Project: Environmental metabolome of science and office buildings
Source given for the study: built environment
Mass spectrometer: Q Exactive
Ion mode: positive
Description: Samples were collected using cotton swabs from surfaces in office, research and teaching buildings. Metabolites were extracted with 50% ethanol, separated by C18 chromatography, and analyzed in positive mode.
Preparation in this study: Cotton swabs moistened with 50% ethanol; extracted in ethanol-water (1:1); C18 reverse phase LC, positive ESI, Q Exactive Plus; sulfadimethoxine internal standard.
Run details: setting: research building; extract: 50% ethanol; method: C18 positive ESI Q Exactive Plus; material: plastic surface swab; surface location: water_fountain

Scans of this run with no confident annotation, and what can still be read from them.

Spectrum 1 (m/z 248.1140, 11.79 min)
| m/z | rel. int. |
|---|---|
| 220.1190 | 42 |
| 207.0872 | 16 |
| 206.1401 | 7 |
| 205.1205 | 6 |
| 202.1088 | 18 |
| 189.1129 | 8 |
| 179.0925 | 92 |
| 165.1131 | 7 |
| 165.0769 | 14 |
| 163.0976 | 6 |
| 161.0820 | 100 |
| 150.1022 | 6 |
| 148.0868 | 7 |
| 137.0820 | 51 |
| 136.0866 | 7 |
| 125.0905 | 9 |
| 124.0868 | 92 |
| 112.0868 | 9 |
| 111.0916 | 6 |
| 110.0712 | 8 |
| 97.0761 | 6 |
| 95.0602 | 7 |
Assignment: Best ion formula, uncertain: C11H14N5O2+.
Assigned peaks: m/z 220.1190 C10H14N5O+ loss of CO | m/z 207.0872 C9H11N4O2+ loss of C2H3N | m/z 202.1088 C10H12N5+ loss of CH2O2 | m/z 189.1129 C10H13N4+ loss of CHNO2 | m/z 179.0925 C8H11N4O+ loss of C3H3NO | m/z 165.1131 C8H13N4+ loss of C3HNO2 | m/z 165.0769 C7H9N4O+ loss of C4H5NO | m/z 163.0976 C8H11N4+ loss of C3H3NO2 | m/z 161.0820 C8H9N4+ loss of C3H5NO2 | m/z 150.1022 C8H12N3+ loss of C3H2N2O2 | m/z 148.0868 C8H10N3+ loss of C3H4N2O2 | m/z 137.0820 C6H9N4+ loss of C5H5NO2 | m/z 136.0866 C7H10N3+ loss of C4H4N2O2 | m/z 124.0868 C6H10N3+ loss of C5H4N2O2 | m/z 112.0868 C5H10N3+ loss of C6H4N2O2 | m/z 111.0916 C6H11N2+ loss of C5H3N3O2 | m/z 110.0712 C5H8N3+ loss of C6H6N2O2 | m/z 97.0761 C5H9N2+ loss of C6H5N3O2 | m/z 95.0602 C5H7N2+ loss of C6H7N3O2

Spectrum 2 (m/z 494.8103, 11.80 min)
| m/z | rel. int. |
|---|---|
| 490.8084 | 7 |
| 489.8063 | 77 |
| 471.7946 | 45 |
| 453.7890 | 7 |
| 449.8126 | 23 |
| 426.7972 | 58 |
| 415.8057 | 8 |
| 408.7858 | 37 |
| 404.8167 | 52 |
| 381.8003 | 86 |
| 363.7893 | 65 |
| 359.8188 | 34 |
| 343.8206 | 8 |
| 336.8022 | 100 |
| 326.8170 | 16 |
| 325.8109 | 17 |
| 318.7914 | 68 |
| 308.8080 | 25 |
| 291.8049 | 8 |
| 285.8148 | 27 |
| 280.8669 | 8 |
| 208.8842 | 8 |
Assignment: Likely inorganic or metal-containing ion.

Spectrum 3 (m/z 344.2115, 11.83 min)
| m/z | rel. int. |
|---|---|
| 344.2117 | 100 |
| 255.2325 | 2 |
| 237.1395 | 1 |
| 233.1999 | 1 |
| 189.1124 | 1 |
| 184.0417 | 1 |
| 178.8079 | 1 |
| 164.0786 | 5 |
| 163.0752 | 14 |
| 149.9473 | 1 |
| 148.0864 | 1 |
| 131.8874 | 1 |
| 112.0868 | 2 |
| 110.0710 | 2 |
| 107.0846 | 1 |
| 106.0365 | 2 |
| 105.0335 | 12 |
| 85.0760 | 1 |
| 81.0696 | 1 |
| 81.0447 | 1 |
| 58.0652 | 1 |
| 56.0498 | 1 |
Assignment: Small ions: 148.0864 C8H10N3+, 112.0868 C5H10N3+, 110.0710 C5H8N3+, 85.0760 C4H9N2+, 81.0696 C6H9+, 81.0447 C4H5N2+, 58.0652 C3H8N+, 56.0498 C3H6N+.
